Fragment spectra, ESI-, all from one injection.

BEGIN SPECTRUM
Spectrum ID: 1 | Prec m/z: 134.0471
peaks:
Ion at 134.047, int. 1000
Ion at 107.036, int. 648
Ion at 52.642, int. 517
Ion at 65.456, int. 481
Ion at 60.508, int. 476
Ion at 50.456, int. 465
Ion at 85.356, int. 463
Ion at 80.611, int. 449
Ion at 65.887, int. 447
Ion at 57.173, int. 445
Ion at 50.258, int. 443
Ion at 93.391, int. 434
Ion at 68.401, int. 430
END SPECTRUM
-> Tentative composition C5H4N5-. Some main peaks are unassigned, so the spectrum may be mixed. Elutes at 14.2 min. CE 35.

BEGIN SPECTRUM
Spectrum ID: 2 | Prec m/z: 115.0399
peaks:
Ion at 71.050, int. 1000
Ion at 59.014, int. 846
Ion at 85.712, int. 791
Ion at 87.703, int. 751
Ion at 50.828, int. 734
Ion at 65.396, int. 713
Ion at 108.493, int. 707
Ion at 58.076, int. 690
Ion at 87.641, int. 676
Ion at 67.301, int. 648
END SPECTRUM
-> Tentative composition C5H7O3-. Some main peaks are unassigned, so the spectrum may be mixed. The spectrum may be mixed. Elutes at 14.3 min. CE 35.

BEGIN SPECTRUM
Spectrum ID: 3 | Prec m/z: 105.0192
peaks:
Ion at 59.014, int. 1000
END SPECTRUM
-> The ion is C3H5O4-. This scan alone may not settle the call. Estimated probability 0.98. Elutes at 14.3 min. CE 35.
Annotated peaks: 59.014 C2H3O2- (CH2O2 lost)

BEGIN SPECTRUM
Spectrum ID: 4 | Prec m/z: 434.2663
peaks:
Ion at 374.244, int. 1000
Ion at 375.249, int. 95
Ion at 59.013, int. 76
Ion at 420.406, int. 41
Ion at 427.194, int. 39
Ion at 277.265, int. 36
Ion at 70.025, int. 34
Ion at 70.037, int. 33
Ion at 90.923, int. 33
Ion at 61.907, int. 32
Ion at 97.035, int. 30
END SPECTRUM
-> Tentative composition C23H36N3O5-. This scan alone may not settle the call. Estimated probability 0.87. Elutes at 14.3 min. CE 35.
Annotated peaks: 374.244 C21H32N3O3- (C2H4O2 lost); 59.013 C2H3O2-

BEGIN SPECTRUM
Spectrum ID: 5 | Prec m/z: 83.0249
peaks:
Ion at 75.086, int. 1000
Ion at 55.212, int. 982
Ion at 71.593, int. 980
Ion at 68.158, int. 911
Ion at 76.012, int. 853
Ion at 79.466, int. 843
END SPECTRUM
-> Tentative composition C3H3N2O-. This scan alone may not settle the call. Some main peaks are unassigned, so the spectrum may be mixed. Elutes at 14.3 min. CE 35.

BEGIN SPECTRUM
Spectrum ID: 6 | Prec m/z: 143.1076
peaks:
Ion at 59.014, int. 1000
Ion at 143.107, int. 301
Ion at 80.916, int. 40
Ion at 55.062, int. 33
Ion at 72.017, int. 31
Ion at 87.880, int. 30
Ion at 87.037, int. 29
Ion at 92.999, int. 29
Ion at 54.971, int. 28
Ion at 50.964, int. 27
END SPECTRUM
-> Ion C8H15O2-, likely [M-H]- of C8H16O2; structure open. This scan alone may not settle the call. Estimated probability 0.75. Elutes at 14.3 min. CE 35.
Ranked candidates for C8H16O2 [M-H]-: Hexyl acetate, CCCCCCOC(C)=O (0.22); none of these (0.78)
Annotated peaks: 143.107 C8H15O2- (precursor); 59.014 C2H3O2- (C6H12 lost)

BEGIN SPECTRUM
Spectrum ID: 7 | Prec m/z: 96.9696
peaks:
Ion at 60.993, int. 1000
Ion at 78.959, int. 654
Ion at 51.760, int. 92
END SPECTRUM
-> Tentative composition CH2ClO3-. This scan alone may not settle the call. Estimated probability 0.85. Elutes at 14.3 min. CE 35.
Ranked candidates: chloromethanetriol, OC(O)(O)Cl as [M-H]- (0.19); Carbonic acid, O=C(O)O as [M+Cl]- (0.05); none of these (0.76)
Annotated peaks: 78.959 CClO2- (H2O lost); 60.993 CHO3- (HCl lost)

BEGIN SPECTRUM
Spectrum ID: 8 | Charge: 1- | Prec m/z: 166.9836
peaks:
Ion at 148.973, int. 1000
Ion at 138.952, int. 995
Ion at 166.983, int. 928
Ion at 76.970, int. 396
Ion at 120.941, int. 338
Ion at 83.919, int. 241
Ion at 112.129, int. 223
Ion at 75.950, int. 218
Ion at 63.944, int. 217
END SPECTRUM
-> Likely inorganic or metal-containing ion. Estimated probability 0.80. Elutes at 14.3 min. CE 35.

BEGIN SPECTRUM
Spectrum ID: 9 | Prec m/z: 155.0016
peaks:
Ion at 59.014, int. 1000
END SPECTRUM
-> Tentative composition C3H7O5S-. This spectrum alone may not be enough to confirm it. Estimated probability 0.78. Elutes at 14.3 min. CE 35.
Ranked candidates for C3H8O5S [M-H]-: LLQ, O=S(=O)(O)CC(O)CO (0.45); 2,2-dihydroxypropane-1-sulfonic acid, CC(O)(O)CS(=O)(=O)O (0.03); none of these (0.52)
Annotated peaks: 59.014 C2H3O2- (CH4O3S lost)

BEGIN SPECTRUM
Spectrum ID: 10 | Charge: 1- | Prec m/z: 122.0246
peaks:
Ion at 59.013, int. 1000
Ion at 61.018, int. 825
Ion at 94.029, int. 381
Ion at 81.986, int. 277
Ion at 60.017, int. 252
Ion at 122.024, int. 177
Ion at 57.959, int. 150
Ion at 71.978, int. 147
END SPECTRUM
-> Ion C6H4NO2-, likely [M-H]- of C6H5NO2; structure open. Elutes at 14.3 min. CE 35.

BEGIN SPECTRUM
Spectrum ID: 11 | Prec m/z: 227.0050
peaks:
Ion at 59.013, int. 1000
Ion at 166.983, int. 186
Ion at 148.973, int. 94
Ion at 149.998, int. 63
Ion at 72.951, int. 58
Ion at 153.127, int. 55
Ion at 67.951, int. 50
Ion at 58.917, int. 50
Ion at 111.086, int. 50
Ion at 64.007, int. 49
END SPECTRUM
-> Precursor loses C2H4O2 to 166.983. Elutes at 14.3 min. CE 35.

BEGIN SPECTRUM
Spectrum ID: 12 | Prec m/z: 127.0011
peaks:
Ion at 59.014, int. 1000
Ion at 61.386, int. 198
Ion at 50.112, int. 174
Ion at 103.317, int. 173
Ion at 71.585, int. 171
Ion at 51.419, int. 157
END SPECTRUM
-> Ion C3H4NaO4-, likely [M+Na-2H]- of C3H6O4; structure open. This ion alone may not settle the call. Estimated probability 0.79. Elutes at 14.3 min. CE 35.
Annotated peaks: 59.014 C2H3O2- (CHNaO2 lost)

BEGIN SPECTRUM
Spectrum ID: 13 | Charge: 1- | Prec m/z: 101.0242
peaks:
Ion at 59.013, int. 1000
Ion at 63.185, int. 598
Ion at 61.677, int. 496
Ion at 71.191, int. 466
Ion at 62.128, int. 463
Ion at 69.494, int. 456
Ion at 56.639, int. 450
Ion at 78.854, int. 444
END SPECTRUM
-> The ion is C4H5O3-. This scan alone may not settle the call. Some main peaks are unassigned, so the spectrum may be mixed. Elutes at 14.3 min. CE 35.

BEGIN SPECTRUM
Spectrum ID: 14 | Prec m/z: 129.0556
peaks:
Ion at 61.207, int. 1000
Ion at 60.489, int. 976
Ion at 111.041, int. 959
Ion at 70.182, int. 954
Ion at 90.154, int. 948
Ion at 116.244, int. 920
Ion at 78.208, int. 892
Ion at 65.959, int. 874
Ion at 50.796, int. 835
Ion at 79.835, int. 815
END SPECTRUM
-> The ion is C6H9O3-. This scan alone may not settle the call. Some main peaks are unassigned, so the spectrum may be mixed. Elutes at 14.3 min. CE 35.

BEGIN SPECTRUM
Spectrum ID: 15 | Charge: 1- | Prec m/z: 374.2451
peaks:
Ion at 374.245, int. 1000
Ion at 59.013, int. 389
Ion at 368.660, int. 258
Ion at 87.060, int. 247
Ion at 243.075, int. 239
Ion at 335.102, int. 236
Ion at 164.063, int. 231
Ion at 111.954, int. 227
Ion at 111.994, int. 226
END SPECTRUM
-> Tentative composition C21H32N3O3-. This ion alone may not settle the call. Elutes at 14.3 min. CE 35.

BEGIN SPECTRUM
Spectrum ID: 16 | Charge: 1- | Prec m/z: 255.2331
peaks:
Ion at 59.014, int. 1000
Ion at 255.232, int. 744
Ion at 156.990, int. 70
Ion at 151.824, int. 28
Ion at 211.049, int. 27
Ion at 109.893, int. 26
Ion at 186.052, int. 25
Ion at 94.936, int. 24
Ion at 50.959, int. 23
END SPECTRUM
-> Ion C16H31O2-, likely [M-H]- of C16H32O2; structure open. This scan alone may not settle the call. Estimated probability 0.89. Elutes at 14.3 min. CE 35.
Ranked candidates for C16H32O2 [M-H]-: Tetradecyl acetate, CCCCCCCCCCCCCCOC(C)=O (0.13); tetradecan-2-yl acetate, CCCCCCCCCCCCC(C)OC(C)=O (0.03); none of these (0.84)
Annotated peaks: 255.232 C16H31O2- (precursor); 59.014 C2H3O2- (C14H28 lost)

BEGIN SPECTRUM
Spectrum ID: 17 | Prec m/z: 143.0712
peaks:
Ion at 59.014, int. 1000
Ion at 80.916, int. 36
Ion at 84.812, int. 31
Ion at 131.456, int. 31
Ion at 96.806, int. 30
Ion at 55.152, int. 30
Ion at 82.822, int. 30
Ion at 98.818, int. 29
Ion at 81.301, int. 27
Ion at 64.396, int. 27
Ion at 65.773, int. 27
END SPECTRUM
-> Ion C7H11O3-, likely [M-H]- of C7H12O3; structure open. Estimated probability 0.70. The spectrum may be mixed. Elutes at 14.4 min. CE 35.
Annotated peaks: 59.014 C2H3O2- (C5H8O lost)

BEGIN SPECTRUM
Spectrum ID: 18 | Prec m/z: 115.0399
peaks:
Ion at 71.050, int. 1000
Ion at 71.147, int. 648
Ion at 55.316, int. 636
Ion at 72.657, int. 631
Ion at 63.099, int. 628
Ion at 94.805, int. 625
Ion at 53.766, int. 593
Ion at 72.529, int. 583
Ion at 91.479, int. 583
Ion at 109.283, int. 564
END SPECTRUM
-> Tentative composition C5H7O3-. This scan alone may not settle the call. Some main peaks are unassigned, so the spectrum may be mixed. The spectrum may be mixed. Elutes at 14.4 min. CE 35.

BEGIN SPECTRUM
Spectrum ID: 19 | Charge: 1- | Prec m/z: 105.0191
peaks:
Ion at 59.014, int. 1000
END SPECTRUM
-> The ion is C3H5O4-. This scan alone may not settle the call. Estimated probability 0.98. Elutes at 14.4 min. CE 35.
Annotated peaks: 59.014 C2H3O2- (CH2O2 lost)

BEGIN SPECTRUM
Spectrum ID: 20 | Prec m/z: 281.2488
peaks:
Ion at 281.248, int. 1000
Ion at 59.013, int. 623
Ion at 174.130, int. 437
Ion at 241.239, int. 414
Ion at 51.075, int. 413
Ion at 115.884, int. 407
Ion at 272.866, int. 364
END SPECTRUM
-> Tentative composition C18H33O2-. This scan alone may not settle the call. Some main peaks are unassigned, so the spectrum may be mixed. Elutes at 14.4 min. CE 35.

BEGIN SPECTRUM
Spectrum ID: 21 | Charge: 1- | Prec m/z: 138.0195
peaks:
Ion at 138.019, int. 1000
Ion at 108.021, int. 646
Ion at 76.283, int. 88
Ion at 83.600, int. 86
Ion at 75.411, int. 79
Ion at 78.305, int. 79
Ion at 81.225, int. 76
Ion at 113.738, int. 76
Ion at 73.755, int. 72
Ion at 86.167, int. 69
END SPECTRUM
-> The ion is C6H4NO3-. This scan alone may not settle the call. Elutes at 14.4 min. CE 35.

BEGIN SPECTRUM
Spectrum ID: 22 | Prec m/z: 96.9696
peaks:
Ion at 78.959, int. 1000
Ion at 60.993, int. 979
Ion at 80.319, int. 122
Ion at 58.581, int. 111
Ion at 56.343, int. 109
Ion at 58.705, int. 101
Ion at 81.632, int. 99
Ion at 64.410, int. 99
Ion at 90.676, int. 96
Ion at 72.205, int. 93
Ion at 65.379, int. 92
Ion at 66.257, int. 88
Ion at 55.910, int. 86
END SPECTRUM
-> Tentative composition CH2ClO3-. This scan alone may not settle the call. Estimated probability 0.83. Elutes at 14.4 min. CE 35.
Ranked candidates: chloromethanetriol, OC(O)(O)Cl as [M-H]- (0.19); Carbonic acid, O=C(O)O as [M+Cl]- (0.04); none of these (0.77)
Annotated peaks: 78.959 CClO2- (H2O lost); 60.993 CHO3- (HCl lost)

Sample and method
Species: Vibrio cholerae
Mass spectrometer: Thermo Fusion Orbitrap
Study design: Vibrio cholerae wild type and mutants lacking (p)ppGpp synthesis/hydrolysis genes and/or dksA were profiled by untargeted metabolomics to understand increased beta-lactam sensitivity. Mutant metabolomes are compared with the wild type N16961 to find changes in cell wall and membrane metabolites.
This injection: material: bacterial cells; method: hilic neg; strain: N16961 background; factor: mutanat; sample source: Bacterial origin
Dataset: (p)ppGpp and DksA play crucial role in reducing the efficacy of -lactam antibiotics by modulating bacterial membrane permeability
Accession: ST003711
